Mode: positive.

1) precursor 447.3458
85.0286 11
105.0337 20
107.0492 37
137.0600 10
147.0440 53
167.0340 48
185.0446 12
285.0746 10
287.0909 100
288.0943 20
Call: Best ion formula, uncertain: C28H47O4+. Confidence 0.68. RT 3.7 min.
Peak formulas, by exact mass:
85.0286 C4H5O2+
105.0337 C7H5O+
107.0492 C7H7O+
137.0600 C8H9O2+
167.0340 C8H7O4+

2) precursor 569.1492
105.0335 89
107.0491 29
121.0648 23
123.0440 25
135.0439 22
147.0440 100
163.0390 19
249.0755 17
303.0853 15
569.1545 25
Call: Best ion formula, uncertain: C25H29O15+. Confidence 0.57. RT 3.7 min.
Peak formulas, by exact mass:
105.0335 C7H5O+
107.0491 C7H7O+
121.0648 C8H9O+
123.0440 C7H7O2+
135.0439 C8H7O2+
163.0390 C9H7O3+
249.0755 C13H13O5+
303.0853 C16H15O6+
569.1545 C25H29O15+ precursor

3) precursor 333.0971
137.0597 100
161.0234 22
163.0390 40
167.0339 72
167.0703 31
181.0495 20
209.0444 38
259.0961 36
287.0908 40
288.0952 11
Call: Tentatively 3,4',5-Trihydroxy-3',7-dimethoxyflavanone, COc1cc(O)c2c(c1)OC(c1ccc(O)c(OC)c1)C(O)C2=O or a related isomer (C17H16O7, [M+H]+). Likely class: Flavonoids. Confidence 0.51. RT 3.7 min.
Ranked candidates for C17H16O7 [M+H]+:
Blumeatin B, COc1cc(O)c2c(c1)OC(c1ccc(OC)c(O)c1)C(O)C2=O, p=19%
3,4',5-Trihydroxy-3',7-dimethoxyflavanone, COc1cc(O)c2c(c1)OC(c1ccc(O)c(OC)c1)C(O)C2=O, p=8%
something else, p=73%
Peak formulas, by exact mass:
137.0597 C8H9O2+
161.0234 C9H5O3+
163.0390 C9H7O3+
167.0339 C8H7O4+
167.0703 C9H11O3+
181.0495 C9H9O4+
209.0444 C10H9O5+
259.0961 C15H15O4+ (loss of C2H2O3)
287.0908 C16H15O5+ (loss of CH2O2)

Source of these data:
Organism or sample type: Mus musculus
Mass spectrometer: Q Exactive
Preparation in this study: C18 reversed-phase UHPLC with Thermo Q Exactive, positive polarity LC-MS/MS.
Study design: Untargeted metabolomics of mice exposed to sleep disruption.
This injection: treatment: sleep disruption (group not specified); method: C18 reversed-phase UHPLC, positive mode, Q Exactive; strain: C57BL/6N
Project: ONR MouseStudy
